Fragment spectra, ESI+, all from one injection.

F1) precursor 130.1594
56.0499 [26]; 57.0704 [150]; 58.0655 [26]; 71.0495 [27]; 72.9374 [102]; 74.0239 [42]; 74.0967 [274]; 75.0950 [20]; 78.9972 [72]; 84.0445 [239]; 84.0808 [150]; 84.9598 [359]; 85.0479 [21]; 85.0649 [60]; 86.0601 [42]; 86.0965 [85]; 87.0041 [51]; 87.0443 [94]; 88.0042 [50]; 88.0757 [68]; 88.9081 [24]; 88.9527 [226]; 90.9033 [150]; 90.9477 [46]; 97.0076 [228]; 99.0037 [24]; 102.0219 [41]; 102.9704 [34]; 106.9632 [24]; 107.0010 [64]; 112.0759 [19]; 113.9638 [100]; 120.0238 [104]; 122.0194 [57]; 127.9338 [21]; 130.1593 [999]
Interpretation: Neutral losses: C4H8 to 74.0967. Best ion formula, uncertain: C8H20N+. Much of the strong signal is not assigned to this ion. RT 0.8 min.

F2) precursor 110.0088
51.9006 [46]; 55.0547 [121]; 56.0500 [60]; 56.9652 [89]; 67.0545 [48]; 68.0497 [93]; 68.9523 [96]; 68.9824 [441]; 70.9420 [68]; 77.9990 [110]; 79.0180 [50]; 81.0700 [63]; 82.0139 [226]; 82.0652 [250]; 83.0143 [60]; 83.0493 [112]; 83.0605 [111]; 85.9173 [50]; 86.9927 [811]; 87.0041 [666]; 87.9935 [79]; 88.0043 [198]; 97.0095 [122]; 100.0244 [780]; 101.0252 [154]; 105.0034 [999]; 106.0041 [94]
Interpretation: Reads as magnesium adduct ion (MgC3H4NO2+). RT 0.9 min.

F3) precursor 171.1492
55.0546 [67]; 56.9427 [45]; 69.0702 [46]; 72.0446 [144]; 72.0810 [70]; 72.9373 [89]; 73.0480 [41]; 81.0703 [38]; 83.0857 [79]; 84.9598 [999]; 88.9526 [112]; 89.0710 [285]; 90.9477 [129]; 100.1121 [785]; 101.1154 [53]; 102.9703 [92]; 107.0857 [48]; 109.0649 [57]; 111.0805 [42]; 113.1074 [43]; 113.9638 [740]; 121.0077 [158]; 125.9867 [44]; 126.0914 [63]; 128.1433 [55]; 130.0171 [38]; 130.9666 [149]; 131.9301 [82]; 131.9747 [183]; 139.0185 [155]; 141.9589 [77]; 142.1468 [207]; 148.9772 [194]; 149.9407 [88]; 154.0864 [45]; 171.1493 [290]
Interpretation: Fragment formulas: 100.1121 C6H14N+, 89.0710 C3H9N2O+, 72.0446 C3H6NO+. Best ion formula, uncertain: C9H19N2O+. Much of the strong signal is not assigned to this ion. RT 1.0 min.

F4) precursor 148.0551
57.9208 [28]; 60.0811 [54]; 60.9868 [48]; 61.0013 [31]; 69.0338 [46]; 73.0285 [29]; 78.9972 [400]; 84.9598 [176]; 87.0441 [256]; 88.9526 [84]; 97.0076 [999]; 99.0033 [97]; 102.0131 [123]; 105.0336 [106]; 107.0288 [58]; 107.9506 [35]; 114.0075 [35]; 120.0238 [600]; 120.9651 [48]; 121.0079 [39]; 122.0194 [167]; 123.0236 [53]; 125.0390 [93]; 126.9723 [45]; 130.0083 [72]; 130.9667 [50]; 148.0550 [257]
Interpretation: Neutral losses: C2H4 to 120.0238, C2H6O to 102.0131. Fragments with one fitting formula: 87.0441 C4H7O2+, 60.0811 C3H10N+. RT 1.0 min.

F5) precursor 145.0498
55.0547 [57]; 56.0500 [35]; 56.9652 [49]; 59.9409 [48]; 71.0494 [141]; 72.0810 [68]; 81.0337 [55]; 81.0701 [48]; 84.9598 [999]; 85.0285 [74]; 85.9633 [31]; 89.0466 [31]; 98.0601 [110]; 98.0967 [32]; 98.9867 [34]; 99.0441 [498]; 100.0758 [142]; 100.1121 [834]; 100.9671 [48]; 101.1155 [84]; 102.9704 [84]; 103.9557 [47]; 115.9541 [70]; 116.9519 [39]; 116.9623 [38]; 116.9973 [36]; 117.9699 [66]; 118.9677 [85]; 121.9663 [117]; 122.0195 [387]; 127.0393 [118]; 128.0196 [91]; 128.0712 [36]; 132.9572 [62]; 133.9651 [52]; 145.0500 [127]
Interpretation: Neutral losses: H2O to 127.0393, CH2O2 to 99.0441, C2H2O3 to 71.0494. Composition C6H9O4+; not identified further. Much of the strong signal is not assigned to this ion. RT 1.0 min.

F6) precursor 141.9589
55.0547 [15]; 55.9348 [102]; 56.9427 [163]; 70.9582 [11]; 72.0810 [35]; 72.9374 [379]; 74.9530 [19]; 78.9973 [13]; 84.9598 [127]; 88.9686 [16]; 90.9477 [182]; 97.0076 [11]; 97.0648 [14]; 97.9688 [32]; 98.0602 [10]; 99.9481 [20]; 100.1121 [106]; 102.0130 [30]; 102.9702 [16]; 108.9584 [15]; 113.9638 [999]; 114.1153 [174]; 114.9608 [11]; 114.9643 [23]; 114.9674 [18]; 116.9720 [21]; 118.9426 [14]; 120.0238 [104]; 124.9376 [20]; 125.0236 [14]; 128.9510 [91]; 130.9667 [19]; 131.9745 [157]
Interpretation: Likely inorganic or metal-containing ion. RT 1.0 min.

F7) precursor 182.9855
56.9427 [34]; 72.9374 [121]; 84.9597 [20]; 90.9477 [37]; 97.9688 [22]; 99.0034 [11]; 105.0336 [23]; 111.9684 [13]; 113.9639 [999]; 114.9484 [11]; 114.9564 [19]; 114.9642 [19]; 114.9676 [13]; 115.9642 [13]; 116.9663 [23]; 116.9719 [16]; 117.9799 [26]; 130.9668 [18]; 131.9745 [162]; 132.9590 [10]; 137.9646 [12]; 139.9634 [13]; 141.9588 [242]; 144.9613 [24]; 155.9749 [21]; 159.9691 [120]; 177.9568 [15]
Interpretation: Likely inorganic or metal-containing ion. RT 1.0 min.

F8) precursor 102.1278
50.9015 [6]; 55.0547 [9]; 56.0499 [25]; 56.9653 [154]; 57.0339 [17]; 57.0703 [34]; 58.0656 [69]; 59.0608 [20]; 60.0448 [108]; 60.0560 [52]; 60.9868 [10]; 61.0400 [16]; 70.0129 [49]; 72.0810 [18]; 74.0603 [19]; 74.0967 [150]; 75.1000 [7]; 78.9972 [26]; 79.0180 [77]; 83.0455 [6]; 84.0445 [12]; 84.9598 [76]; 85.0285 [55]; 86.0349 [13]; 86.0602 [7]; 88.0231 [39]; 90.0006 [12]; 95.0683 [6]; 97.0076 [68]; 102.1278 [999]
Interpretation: Neutral losses: C2H4 to 74.0967, C2H7N to 57.0703. Best ion formula, uncertain: C6H16N+. RT 1.0 min.

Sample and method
Instrument: Q Exactive
Study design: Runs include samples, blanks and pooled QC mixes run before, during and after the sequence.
Study: Laboratory UC Berkeley Metabolomics
MassIVE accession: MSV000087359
